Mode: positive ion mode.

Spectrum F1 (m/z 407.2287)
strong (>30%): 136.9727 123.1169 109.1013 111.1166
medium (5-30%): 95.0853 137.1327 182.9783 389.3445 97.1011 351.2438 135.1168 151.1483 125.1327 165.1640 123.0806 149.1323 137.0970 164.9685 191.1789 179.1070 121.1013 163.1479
C20H39O4S2+; most likely C20H38O4S2 as [M+H]+. No structure assigned. RT 1816 s.
Annotated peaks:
- 95.0853 C7H11+
- 97.1011 C7H13+
- 109.1013 C8H13+
- 111.1166 C8H15+
- 121.1013 C9H13+
- 123.0806 C8H11O+
- 123.1169 C9H15+
- 125.1327 C9H17+
- 135.1168 C10H15+
- 136.9727 C3H5O2S2+
- 137.0970 C9H13O+
- 137.1327 C10H17+
- 149.1323 C11H17+
- 151.1483 C11H19+
- 163.1479 C12H19+
- 164.9685 C4H5O3S2+
- 165.1640 C12H21+
- 179.1070 C11H15O2+
- 182.9783 C4H7O4S2+
- 191.1789 C14H23+

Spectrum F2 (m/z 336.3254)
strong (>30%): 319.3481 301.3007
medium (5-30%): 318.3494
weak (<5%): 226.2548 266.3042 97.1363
Ion formula C22H42NO+; adduct and structure open. This scan alone may not settle the call. Some main peaks are unassigned, so the spectrum may be mixed. RT 1837 s.

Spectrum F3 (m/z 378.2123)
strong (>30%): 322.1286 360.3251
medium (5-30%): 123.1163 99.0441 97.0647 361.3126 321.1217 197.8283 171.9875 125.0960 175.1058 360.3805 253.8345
By mass alone: 125.0960 C8H13O+, 123.1163 C9H15+, 99.0441 C5H7O2+, 97.0647 C6H9O+. RT 1840 s.

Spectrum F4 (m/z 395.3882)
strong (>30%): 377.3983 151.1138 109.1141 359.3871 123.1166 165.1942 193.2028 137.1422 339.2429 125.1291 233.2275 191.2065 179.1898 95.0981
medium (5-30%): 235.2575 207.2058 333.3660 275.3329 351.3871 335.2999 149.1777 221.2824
Ion formula C26H51O2+; adduct and structure open. This scan alone may not settle the call. Some main peaks are unassigned, so the spectrum may be mixed. RT 1852 s.

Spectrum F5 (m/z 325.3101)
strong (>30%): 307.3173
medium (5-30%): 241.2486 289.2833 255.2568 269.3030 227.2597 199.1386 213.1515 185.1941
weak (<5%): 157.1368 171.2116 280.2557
Ion formula C21H41O2+; adduct and structure open. This scan alone may not settle the call. Some main peaks are unassigned, so the spectrum may be mixed. RT 1853 s.

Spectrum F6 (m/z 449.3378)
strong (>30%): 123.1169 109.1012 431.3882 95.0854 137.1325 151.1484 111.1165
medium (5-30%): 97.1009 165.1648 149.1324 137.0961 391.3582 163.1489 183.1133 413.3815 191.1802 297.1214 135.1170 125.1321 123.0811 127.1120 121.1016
By mass alone: 163.1489 C12H19+, 151.1484 C11H19+, 149.1324 C11H17+, 137.1325 C10H17+, 137.0961 C9H13O+, 135.1170 C10H15+, 127.1120 C8H15O+, 125.1321 C9H17+, 123.1169 C9H15+, 123.0811 C8H11O+, 121.1016 C9H13+, 111.1165 C8H15+, 109.1012 C8H13+, 97.1009 C7H13+, 95.0854 C7H11+. RT 1855 s.

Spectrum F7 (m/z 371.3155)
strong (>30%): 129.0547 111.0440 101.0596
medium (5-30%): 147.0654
[M+H]+ of C22H42O4; best candidate, uncertain: Di(2-ethylhexyl) adipate, CCCCC(CC)COC(=O)CCCCC(=O)OCC(CC)CCCC. Class: Fatty Acyls. RT 1872 s.
Annotated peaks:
- 101.0596 C5H9O2+
- 111.0440 C6H7O2+
- 129.0547 C6H9O3+
- 147.0654 C6H11O4+
Chance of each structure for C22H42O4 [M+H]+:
- 57% Di(2-ethylhexyl) adipate, CCCCC(CC)COC(=O)CCCCC(=O)OCC(CC)CCCC
- 7% Dioctyl adipate, CCCCCCCCOC(=O)CCCCC(=O)OCCCCCCCC
- 36% other

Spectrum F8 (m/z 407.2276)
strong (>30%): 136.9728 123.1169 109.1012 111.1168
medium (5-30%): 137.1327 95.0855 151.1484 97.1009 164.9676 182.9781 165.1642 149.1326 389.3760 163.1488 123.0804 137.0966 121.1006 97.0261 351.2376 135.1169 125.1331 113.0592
C20H39O4S2+; most likely C20H38O4S2 as [M+H]+. No structure assigned. RT 1873 s.
Annotated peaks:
- 95.0855 C7H11+
- 97.1009 C7H13+
- 109.1012 C8H13+
- 111.1168 C8H15+
- 113.0592 C6H9O2+
- 121.1006 C9H13+
- 123.0804 C8H11O+
- 123.1169 C9H15+
- 125.1331 C9H17+
- 135.1169 C10H15+
- 136.9728 C3H5O2S2+
- 137.0966 C9H13O+
- 137.1327 C10H17+
- 149.1326 C11H17+
- 151.1484 C11H19+
- 163.1488 C12H19+
- 164.9676 C4H5O3S2+
- 165.1642 C12H21+
- 182.9781 C4H7O4S2+
- 351.2376 C18H39O2S2+ (C2O2 lost)

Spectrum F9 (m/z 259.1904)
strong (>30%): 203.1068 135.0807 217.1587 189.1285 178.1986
Ion formula probably C14H27O4+. RT 1890 s.

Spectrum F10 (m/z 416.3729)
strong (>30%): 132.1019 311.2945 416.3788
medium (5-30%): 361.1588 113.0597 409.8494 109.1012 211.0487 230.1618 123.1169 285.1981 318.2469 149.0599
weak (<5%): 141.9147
Ranked ion formulas (unconfirmed): C24H50NO4+ (score 0.69, explains 62%). If C24H50NO4+: peaks explained: 311.2945 C20H39O2+, 123.1169 C9H15+, 113.0597 C6H9O2+, 109.1012 C8H13+. RT 1891 s.

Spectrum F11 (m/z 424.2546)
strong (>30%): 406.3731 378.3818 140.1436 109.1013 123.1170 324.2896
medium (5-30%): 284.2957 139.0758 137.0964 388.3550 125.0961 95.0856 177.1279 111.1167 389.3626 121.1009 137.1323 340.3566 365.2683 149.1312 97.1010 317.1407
By mass alone: 140.1436 C9H18N+, 139.0758 C8H11O2+, 137.1323 C10H17+, 137.0964 C9H13O+, 125.0961 C8H13O+, 123.1170 C9H15+, 121.1009 C9H13+, 111.1167 C8H15+, 109.1013 C8H13+, 97.1010 C7H13+, 95.0856 C7H11+. RT 1907 s.

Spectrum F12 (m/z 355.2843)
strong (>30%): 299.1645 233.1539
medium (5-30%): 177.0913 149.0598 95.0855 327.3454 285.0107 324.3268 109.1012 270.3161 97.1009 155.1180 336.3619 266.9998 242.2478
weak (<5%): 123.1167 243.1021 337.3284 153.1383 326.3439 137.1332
By mass alone: 155.1180 C8H15N2O+, 109.1012 C8H13+, 97.1009 C7H13+, 95.0855 C7H11+. RT 1914 s.

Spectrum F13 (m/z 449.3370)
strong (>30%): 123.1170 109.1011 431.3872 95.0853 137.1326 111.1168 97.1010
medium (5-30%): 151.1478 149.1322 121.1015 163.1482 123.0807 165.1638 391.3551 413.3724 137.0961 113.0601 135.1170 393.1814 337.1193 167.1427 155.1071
By mass alone: 165.1638 C12H21+, 163.1482 C12H19+, 155.1071 C9H15O2+, 151.1478 C11H19+, 149.1322 C11H17+, 137.1326 C10H17+, 137.0961 C9H13O+, 135.1170 C10H15+, 123.1170 C9H15+, 123.0807 C8H11O+, 121.1015 C9H13+, 113.0601 C6H9O2+, 111.1168 C8H15+, 109.1011 C8H13+, 97.1010 C7H13+, 95.0853 C7H11+. RT 1917 s.

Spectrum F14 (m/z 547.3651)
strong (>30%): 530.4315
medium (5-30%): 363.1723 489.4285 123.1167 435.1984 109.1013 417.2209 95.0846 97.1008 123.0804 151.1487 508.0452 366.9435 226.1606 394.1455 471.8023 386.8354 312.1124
By mass alone: 151.1487 C11H19+, 123.1167 C9H15+, 123.0804 C8H11O+, 109.1013 C8H13+, 97.1008 C7H13+. RT 1919 s.

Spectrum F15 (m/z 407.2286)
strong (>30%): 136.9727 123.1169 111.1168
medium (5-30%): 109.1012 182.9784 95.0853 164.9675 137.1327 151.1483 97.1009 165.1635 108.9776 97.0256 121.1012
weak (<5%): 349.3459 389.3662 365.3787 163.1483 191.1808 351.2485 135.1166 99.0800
C20H39O4S2+; most likely C20H38O4S2 as [M+H]+. No structure assigned. RT 1935 s.
Annotated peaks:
- 95.0853 C7H11+
- 97.1009 C7H13+
- 108.9776 C2H5OS2+
- 109.1012 C8H13+
- 111.1168 C8H15+
- 121.1012 C9H13+
- 123.1169 C9H15+
- 136.9727 C3H5O2S2+
- 137.1327 C10H17+
- 151.1483 C11H19+
- 163.1483 C12H19+
- 164.9675 C4H5O3S2+
- 165.1635 C12H21+
- 182.9784 C4H7O4S2+

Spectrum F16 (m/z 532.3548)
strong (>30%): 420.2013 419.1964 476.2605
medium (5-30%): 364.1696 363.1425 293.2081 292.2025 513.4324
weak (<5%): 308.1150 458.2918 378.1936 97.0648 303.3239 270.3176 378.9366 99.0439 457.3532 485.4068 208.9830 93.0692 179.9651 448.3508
Ion formula probably C31H51NO4P+. This ion alone may not settle the call. RT 1941 s.

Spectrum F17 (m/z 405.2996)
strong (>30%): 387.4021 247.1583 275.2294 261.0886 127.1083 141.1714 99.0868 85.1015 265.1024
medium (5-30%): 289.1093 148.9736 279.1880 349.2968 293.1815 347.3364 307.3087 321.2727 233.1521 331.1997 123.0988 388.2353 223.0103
Ion formula C25H41O4+; adduct and structure open. This scan alone may not settle the call. Some main peaks are unassigned, so the spectrum may be mixed. RT 1948 s.

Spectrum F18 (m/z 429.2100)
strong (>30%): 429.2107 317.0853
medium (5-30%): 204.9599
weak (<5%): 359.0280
Ion formula probably C20H38NaO4S2+. This ion alone may not settle the call. RT 1951 s.
Annotated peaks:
- 204.9599 C4H6NaO4S2+
- 317.0853 C12H22NaO4S2+ (C8H16 lost)
- 429.2107 C20H38NaO4S2+ precursor

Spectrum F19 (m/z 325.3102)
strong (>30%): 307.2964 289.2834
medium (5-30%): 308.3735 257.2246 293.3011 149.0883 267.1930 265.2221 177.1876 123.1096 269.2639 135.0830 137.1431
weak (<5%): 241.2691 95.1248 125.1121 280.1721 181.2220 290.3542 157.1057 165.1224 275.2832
Ion formula probably C21H41O2+. RT 1953 s.

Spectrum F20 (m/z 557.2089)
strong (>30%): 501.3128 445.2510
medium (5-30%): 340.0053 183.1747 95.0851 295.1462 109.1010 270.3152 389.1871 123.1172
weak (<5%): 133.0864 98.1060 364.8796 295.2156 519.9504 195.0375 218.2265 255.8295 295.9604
By mass alone: 123.1172 C9H15+, 109.1010 C8H13+, 95.0851 C7H11+. RT 1955 s.

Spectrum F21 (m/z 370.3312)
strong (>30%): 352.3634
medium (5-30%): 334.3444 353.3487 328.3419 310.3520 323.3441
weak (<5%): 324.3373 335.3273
Ion formula probably C22H44NO3+. This scan alone may not settle the call. Some main peaks are unassigned, so the spectrum may be mixed. RT 1962 s.

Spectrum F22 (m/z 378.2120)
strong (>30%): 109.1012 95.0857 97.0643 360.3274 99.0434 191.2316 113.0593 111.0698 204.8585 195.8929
Ion formula probably C17H32NO8+. The call may need more than this one scan. RT 1968 s.
Annotated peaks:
- 95.0857 C7H11+
- 97.0643 C6H9O+
- 99.0434 C5H7O2+
- 109.1012 C8H13+
- 113.0593 C6H9O2+
Chance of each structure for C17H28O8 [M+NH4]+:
- 20% C(OCC(COCC1CO1)(COCC1CO1)COCC1CO1)C1CO1
- 3% CCC(=O)OCC(COC(=O)CC)(COC(=O)CC)COC(=O)CC
- 77% other

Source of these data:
Species: Homo sapiens
Acquired on: LTQ Orbitrap Velos
Preparation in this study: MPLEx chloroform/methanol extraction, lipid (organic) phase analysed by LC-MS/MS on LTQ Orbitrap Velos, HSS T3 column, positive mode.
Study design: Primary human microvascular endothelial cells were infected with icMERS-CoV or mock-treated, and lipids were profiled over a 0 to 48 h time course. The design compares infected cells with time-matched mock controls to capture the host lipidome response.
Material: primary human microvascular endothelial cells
Time: 0 h
Method: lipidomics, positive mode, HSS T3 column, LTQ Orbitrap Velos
Treatment: mock infection
Extract: MPLEx chloroform phase (lipids)
Project: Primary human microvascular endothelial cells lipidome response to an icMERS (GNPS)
